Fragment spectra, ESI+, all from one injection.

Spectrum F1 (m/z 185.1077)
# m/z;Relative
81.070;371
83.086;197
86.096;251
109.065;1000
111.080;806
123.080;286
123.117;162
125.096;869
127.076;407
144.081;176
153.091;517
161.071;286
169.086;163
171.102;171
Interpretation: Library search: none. No confident formula. Low-mass fragments fit 144.081 C10H10N+, 123.117 C9H15+, 83.086 C6H11+, 81.070 C6H9+. RT 2.8 min.

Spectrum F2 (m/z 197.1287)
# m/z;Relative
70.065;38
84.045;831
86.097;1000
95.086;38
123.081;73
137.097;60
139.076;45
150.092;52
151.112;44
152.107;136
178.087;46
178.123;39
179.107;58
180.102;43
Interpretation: Composition C10H17N2O2+; not identified further. A better scan would help confirm this. RT 2.8 min.
Peak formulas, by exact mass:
84.045 = C4H6NO+
86.097 = C5H12N+
123.081 = C8H11O+
137.097 = C9H13O+
139.076 = C8H11O2+
150.092 = C9H12NO+
152.107 = C9H14NO+
180.102 = C10H14NO2+

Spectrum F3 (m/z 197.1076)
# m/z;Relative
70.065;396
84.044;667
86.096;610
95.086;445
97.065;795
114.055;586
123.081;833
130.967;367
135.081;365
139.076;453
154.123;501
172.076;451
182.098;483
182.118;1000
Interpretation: Ion formula probably C13H13N2+. This ion alone may not settle the call. Much of the strong signal is not assigned to this ion. RT 2.8 min.

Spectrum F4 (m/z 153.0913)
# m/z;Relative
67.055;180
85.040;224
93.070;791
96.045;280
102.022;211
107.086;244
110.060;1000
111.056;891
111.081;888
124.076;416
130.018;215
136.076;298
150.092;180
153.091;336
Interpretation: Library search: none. No confident formula. Neutral losses: C2H2O to 111.081, CH2O2 to 107.086, C2H4O2 to 93.070. Low-mass fragments fit 124.076 C7H10NO+, 111.081 C7H11O+, 111.056 C5H7N2O+, 110.060 C6H8NO+, 107.086 C8H11+, 96.045 C5H6NO+, 93.070 C7H9+, 85.040 C3H5N2O+, 67.055 C5H7+. RT 2.8 min.

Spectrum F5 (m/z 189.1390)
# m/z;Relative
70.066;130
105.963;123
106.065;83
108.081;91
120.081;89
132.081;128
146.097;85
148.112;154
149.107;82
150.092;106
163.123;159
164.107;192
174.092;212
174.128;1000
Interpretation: Ion formula probably C12H17N2+. RT 2.8 min.

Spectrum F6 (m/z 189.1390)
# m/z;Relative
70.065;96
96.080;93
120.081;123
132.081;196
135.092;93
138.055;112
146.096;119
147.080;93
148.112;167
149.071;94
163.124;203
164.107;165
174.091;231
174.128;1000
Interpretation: Ion formula probably C12H17N2+. RT 2.8 min.

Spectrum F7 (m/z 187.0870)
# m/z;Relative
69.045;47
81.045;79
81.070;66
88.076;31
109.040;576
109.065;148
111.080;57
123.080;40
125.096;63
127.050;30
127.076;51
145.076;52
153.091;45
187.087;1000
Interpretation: Ion C11H11N2O+, likely [M+H]+ of C11H10N2O; structure open. RT 2.8 min.
Peak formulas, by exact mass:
69.045 = C3H5N2+
81.045 = C4H5N2+
109.040 = C5H5N2O+
109.065 = C7H9O+
145.076 = C9H9N2+
187.087 = C11H11N2O+ (precursor)

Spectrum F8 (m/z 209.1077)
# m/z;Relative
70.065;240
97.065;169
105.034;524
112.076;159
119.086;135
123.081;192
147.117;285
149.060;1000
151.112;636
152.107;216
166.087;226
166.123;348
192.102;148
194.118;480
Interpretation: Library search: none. No confident formula. Low-mass fragments fit 147.117 C11H15+, 119.086 C9H11+, 70.065 C4H8N+. Commonly read as 70.065 (proline immonium), though other structures fit. RT 2.8 min.

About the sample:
Organism or sample type: Homo sapiens
Acquired on: Q Exactive
Preparation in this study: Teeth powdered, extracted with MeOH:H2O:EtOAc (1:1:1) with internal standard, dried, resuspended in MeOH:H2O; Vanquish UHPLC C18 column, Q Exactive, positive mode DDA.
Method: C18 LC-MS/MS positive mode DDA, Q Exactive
Treatment: hydrogen peroxide bleaching
Material: tooth crown (enamel and dentin)
Dataset: phase 3 300 human teeth samples
